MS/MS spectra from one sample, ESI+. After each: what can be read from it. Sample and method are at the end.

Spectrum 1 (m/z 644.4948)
strong, >50%: [89.0595 [C4H9O2+]	133.0859 [C6H13O3+]]
medium, 15-50%: [460.2844]
weak, <15%: [87.0438 [C4H7O2+]	90.0629	134.0893	177.1124 [C8H17O4+]	178.1157	459.2811 [C20H43O11+]]
Ion C32H70NO11+, likely [M+NH4]+ of C32H66O11; structure open. Class: Organooxygen compounds. (p = 0.88). Eluted at 824 s.
Possible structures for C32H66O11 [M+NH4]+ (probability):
  CCCCCCCCCCCCOCCOCCOCCOCCOCCOCCOCCOCCOCCOCCO 0.37
  CC(C)CC(C)CC(CC(C)C)OCCOCCOCCOCCOCCOCCOCCOCCOCCOCCO 0.06
  CCCCCCCCCCC(C)OCCOCCOCCOCCOCCOCCOCCOCCOCCOCCO (in silico) 0.04
  something else 0.53

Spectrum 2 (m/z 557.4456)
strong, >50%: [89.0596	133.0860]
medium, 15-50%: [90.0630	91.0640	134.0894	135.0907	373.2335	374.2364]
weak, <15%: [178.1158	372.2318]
Likely Octaethylene glycol monododecyl ether, CCCCCCCCCCCCOCCOCCOCCOCCOCCOCCOCCOCCO or a close isomer (C28H58O9, [M+NH4]+). Class: Organooxygen compounds. The selected precursor is its M+1 isotope peak. (p = 0.70). Eluted at 648 s.

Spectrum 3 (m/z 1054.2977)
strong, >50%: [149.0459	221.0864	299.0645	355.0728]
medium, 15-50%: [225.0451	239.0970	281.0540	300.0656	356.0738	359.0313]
Fragments with one fitting formula: 149.0459 C6H5N4O+. No confident formula. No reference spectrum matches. Eluted at 653 s.

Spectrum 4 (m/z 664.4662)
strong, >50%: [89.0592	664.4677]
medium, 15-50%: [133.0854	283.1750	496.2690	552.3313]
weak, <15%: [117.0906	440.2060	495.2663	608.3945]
Fragments with one fitting formula: 133.0854 C6H13O3+, 117.0906 C6H13O2+, 89.0592 C4H9O2+. Possible markers: 133.0854 (polyethylene glycol unit), 89.0592 (polyethylene glycol unit). No confident formula. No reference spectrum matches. Eluted at 773 s.

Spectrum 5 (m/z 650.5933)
strong, >50%: [89.0600	133.0866	283.1775]
weak, <15%: [85.1011 [C6H13+]	87.0442 [C4H7O2+]	117.0915 [C6H13O2+]	177.1135	195.1236	239.1508	466.8045]
Ion formula probably C37H80NO7+. (p = 0.57). Eluted at 807 s.
Possible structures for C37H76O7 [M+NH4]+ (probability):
  CCCCCCCCCCCCCCCCCCCCCCCCCOCCOCCOCCOCCOCCOCCO (in silico) 0.21
  something else 0.79

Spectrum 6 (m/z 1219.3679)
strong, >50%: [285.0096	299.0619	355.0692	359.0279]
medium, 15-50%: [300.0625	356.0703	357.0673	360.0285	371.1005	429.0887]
Reads as siloxane background ion. (p = 0.95). Eluted at 704 s.

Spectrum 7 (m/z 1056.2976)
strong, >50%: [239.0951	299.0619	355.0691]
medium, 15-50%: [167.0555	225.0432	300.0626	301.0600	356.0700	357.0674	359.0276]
Reads as siloxane background ion. (p = 0.95). Eluted at 738 s.

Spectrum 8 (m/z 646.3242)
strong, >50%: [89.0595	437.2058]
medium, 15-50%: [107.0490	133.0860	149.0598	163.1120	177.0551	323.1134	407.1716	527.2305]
Fragments with one fitting formula: 163.1120 C11H15O+, 133.0860 C6H13O3+, 107.0490 C7H7O+, 89.0595 C4H9O2+. Possible markers: 133.0860 (polyethylene glycol unit), 89.0595 (polyethylene glycol unit). No confident formula. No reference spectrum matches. Eluted at 614 s.

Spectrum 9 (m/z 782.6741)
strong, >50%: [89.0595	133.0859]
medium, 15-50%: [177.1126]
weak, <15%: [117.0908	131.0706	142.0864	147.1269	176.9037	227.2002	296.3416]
Fragments with one fitting formula: 142.0864 C7H12NO2+, 133.0859 C6H13O3+, 131.0706 C6H11O3+, 117.0908 C6H13O2+, 89.0595 C4H9O2+. Possible markers: 133.0859 (polyethylene glycol unit), 89.0595 (polyethylene glycol unit). No confident formula. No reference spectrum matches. Eluted at 810 s.

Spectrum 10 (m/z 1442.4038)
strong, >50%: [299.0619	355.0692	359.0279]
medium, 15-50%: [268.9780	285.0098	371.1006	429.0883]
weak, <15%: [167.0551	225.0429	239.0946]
Reads as siloxane background ion. (p = 0.95). Eluted at 827 s.

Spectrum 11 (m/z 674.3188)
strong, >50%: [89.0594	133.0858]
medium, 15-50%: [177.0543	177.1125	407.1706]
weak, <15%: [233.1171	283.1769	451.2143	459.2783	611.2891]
Fragments with one fitting formula: 133.0858 C6H13O3+, 89.0594 C4H9O2+. Possible markers: 133.0858 (polyethylene glycol unit), 89.0594 (polyethylene glycol unit). No confident formula. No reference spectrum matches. Eluted at 620 s.

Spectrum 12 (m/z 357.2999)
strong, >50%: [131.0701 [C6H11O3+]]
medium, 15-50%: [75.0438 [C3H7O2+]]
weak, <15%: [62.9815	69.0696 [C5H9+]	81.0696 [C6H9+]	95.0853 [C7H11+]	107.0855 [C8H11+]	115.9638	135.1167 [C10H15+]	289.1761]
Ion formula probably C21H41O4+. Eluted at 608 s.

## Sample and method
Organism or sample type: Amycolatopsis japonicum
MS platform: Orbitrap ID-X
Preparation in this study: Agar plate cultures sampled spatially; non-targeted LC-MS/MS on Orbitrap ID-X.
Setting: agar plate
Study: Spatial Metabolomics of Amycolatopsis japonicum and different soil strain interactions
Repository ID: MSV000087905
